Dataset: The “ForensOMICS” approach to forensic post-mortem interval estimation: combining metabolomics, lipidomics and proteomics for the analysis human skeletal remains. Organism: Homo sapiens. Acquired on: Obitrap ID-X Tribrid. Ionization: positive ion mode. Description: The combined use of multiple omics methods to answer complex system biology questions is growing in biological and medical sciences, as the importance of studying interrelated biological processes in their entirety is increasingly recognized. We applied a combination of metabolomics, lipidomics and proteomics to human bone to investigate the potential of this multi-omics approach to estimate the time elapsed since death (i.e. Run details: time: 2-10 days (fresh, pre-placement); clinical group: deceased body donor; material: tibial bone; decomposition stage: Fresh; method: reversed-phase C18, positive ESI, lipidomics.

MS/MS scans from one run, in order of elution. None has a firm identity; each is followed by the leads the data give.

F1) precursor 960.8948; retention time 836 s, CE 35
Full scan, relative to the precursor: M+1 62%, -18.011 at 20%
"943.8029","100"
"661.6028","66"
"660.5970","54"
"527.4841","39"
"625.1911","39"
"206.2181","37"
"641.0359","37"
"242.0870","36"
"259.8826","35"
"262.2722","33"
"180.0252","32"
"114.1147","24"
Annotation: Best ion formula, uncertain: C61H118NO6+. Some main peaks are unassigned, so the spectrum may be mixed.

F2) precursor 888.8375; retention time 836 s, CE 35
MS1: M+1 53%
"603.5351","100" [C39H71O4+]
"589.5196","61" [C38H69O4+]
"601.5193","20"
"631.5659","16" [C41H75O4+]
"591.5357","11" [C38H71O4+]
"605.5503","10" [C39H73O4+]
"95.0853","10" [C7H11+]
"109.1011","8" [C8H13+]
"265.2530","7" [C18H33O+]
"135.1168","6" [C10H15+]
"121.1010","6" [C9H13+]
"97.1009","5" [C7H13+]
"577.5185","5" [C37H69O4+]
"575.5040","4" [C37H67O4+]
"123.1168","3"
"149.1325","3"
"111.1169","3"
"93.0698","3"
Annotation: Best ion formula, uncertain: C57H110NO5+.

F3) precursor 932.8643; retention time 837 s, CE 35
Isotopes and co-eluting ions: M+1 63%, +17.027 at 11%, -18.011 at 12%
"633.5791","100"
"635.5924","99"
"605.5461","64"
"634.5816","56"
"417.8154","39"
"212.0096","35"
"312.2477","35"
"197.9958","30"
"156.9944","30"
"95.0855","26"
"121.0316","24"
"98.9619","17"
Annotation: Best ion formula, uncertain: C59H114NO6+.

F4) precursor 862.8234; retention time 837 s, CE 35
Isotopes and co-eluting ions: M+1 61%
"577.5196","100" [C37H69O4+]
"605.5504","60" [C39H73O4+]
"563.5042","25" [C36H67O4+]
"603.5342","11"
"589.5181","11"
"95.0855","9" [C7H11+]
"109.1011","7" [C8H13+]
"811.8290","6"
"364.1197","6"
"465.2885","6"
"192.1192","5"
"233.0606","5"
"547.4267","5"
"133.0858","4"
"97.1011","4" [C7H13+]
"104.8645","3"
Annotation: Best ion formula, uncertain: C55H108NO5+.

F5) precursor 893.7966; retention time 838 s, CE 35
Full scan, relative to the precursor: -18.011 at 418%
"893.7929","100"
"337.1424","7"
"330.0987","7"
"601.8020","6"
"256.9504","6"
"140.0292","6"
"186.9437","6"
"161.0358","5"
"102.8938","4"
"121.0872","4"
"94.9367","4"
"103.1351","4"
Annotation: Best ion formula, uncertain: C57H106NaO5+. This ion alone may not settle the call.

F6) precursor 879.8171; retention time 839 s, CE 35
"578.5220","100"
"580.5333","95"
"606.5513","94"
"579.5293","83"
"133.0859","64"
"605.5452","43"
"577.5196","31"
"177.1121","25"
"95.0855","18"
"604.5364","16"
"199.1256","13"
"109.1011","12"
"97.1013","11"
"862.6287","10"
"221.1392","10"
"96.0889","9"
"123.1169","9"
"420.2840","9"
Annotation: Best ion formula, uncertain: C55H108NO6+. What was isolated is the M+1 isotope of that ion. The spectrum may be mixed.

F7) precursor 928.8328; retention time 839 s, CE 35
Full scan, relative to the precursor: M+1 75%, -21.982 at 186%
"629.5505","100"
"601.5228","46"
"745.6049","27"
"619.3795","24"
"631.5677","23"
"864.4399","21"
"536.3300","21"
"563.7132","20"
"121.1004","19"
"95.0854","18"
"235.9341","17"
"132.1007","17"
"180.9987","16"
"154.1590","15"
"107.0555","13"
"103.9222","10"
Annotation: Best ion formula, uncertain: C59H110NO6+.

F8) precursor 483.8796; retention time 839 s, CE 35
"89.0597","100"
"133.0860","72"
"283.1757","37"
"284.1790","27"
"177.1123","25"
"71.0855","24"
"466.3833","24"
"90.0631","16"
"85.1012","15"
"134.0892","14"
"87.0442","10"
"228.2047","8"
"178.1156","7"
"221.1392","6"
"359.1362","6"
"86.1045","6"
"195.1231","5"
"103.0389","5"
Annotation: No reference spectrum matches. No formula scored well. Low-mass fragments fit 103.0389 C4H7O3+, 89.0597 C4H9O2+, 87.0442 C4H7O2+, 85.1012 C6H13+, 71.0855 C5H11+. Often a marker: 89.0597 (polyethylene glycol unit); isomers are possible. The spectrum may be mixed.

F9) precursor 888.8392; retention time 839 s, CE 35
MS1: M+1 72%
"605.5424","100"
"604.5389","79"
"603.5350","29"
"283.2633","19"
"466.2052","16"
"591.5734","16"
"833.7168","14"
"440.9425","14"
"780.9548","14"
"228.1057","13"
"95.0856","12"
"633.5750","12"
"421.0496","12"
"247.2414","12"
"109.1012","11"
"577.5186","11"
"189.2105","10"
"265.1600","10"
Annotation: Best ion formula, uncertain: C57H110NO5+.

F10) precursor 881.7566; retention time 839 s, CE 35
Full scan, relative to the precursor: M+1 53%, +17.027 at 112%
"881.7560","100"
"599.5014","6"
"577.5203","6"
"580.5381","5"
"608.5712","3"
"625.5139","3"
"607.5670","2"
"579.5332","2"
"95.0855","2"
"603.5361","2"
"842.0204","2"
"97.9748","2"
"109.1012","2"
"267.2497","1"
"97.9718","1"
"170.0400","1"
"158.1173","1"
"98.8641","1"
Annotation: Likely formula C55H102O6 ([M+Na]+, ion C55H102NaO6+).

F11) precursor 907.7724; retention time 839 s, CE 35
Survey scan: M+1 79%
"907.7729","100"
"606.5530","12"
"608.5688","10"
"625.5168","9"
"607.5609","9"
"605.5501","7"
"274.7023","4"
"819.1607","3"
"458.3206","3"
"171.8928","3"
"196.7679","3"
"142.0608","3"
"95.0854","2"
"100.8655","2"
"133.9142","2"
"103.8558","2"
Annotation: Best ion formula, uncertain: C57H104NaO6+.

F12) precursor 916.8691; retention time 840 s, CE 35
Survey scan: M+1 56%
"617.5878","100" [C41H77O3+]
"645.6204","41" [C43H81O3+]
"589.5554","41" [C39H73O3+]
"631.5671","26" [C41H75O4+]
"605.9435","24"
"455.1133","23"
"560.8989","23"
"165.7945","23"
"242.8546","22"
"259.7252","22"
"230.7700","21"
"267.2702","21"
"507.3467","21"
"219.1530","19"
"95.0857","19" [C7H11+]
"110.0726","13"
"109.8461","13"
Annotation: Best ion formula, uncertain: C59H114NO5+.

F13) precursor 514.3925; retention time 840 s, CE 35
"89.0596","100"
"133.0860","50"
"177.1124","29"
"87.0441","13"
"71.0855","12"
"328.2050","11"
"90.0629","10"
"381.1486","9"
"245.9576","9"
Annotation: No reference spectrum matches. No formula scored well. Low-mass fragments fit 89.0596 C4H9O2+, 87.0441 C4H7O2+, 71.0855 C5H11+. Often a marker: 89.0596 (polyethylene glycol unit); isomers are possible. The spectrum may be mixed.

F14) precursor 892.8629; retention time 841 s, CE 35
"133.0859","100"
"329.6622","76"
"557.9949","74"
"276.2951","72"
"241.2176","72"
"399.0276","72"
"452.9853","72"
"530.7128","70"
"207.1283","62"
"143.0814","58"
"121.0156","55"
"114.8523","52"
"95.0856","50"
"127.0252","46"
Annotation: Best ion formula, uncertain: C57H112NO5+. What was isolated is the M+2 isotope of that ion.

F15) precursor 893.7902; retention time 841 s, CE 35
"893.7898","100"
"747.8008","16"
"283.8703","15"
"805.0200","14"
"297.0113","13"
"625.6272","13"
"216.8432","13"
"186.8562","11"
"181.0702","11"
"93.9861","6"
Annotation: Best ion formula, uncertain: C57H106NaO5+. This ion alone may not settle the call.

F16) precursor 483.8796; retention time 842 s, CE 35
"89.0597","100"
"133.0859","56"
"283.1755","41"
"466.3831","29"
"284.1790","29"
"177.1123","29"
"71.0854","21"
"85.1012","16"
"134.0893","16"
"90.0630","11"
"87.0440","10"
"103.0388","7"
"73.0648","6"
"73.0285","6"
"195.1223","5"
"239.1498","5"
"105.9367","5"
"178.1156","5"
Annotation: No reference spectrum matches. No formula scored well. Low-mass fragments fit 103.0388 C4H7O3+, 89.0597 C4H9O2+, 87.0440 C4H7O2+, 85.1012 C6H13+, 73.0648 C4H9O+, 73.0285 C3H5O2+, 71.0854 C5H11+. Often a marker: 89.0597 (polyethylene glycol unit); isomers are possible. The spectrum may be mixed.

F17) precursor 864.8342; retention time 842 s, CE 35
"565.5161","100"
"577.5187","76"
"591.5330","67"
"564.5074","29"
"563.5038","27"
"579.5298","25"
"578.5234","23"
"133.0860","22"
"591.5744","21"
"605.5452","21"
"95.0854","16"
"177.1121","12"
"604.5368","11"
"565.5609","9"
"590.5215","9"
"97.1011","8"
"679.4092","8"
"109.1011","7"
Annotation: Best ion formula, uncertain: C55H110NO5+.

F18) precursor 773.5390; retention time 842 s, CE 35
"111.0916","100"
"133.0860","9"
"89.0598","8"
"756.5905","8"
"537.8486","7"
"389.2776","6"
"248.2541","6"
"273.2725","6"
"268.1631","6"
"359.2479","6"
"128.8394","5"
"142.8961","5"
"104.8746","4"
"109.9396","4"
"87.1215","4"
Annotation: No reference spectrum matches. No formula scored well. Low-mass fragments fit 111.0916 C6H11N2+, 89.0598 C4H9O2+.

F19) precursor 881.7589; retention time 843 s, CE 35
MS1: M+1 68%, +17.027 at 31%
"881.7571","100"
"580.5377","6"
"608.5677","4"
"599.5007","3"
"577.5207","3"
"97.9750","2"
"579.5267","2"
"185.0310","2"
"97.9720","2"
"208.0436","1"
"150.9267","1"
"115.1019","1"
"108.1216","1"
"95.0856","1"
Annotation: Ion formula C55H102NaO6+; adduct and structure open. This scan alone may not settle the call.

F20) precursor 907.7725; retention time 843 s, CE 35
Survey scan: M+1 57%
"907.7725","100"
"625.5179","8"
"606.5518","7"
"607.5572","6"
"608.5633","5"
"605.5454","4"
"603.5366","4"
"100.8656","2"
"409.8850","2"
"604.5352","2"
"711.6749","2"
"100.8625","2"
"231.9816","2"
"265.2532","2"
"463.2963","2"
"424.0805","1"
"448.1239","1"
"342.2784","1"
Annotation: Best ion formula, uncertain: C57H104NaO6+.

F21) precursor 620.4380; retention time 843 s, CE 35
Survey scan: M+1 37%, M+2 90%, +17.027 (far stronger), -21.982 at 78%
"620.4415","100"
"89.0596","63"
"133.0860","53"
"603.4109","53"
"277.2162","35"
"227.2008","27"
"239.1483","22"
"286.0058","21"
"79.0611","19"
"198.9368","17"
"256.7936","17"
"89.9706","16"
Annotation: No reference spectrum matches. No formula scored well. Neutral losses: NH3 to 603.4109. Low-mass fragments fit 89.0596 C4H9O2+. Often a marker: 89.0596 (polyethylene glycol unit); isomers are possible.

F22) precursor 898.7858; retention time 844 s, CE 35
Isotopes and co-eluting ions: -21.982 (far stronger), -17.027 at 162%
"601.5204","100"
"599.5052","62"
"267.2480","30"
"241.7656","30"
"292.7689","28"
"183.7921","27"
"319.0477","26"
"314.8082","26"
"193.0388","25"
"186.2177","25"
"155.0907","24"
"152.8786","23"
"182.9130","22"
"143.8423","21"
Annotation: Ion formula C55H105NNaO6+; adduct and structure open. This ion alone may not settle the call.

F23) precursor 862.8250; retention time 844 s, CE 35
"577.5201","100" [C37H69O4+]
"563.5034","42" [C36H67O4+]
"605.5511","41" [C39H73O4+]
"589.5214","23"
"95.0856","19" [C7H11+]
"556.5703","18"
"260.8308","15"
"209.8656","15"
"208.7863","14"
"97.1012","12" [C7H13+]
"133.0864","11"
"123.0223","10"
"108.1171","9"
"93.9748","8"
Annotation: Best ion formula, uncertain: C55H108NO5+.

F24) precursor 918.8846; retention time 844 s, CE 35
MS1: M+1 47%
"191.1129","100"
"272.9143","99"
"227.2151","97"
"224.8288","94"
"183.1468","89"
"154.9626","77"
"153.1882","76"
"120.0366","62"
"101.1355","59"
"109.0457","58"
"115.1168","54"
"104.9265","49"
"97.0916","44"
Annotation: Best ion formula, uncertain: C59H116NO5+. This scan alone may not settle the call. Some main peaks are unassigned, so the spectrum may be mixed.

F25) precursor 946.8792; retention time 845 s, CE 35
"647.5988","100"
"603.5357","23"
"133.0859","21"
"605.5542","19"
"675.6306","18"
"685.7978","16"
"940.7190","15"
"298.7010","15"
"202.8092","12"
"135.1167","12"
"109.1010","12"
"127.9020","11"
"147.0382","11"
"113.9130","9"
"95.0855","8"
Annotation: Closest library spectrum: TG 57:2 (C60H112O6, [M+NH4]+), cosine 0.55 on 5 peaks; too weak to name it. No formula scored well. Low-mass fragments fit 135.1167 C10H15+, 109.1010 C8H13+, 95.0855 C7H11+. The spectrum may be mixed.
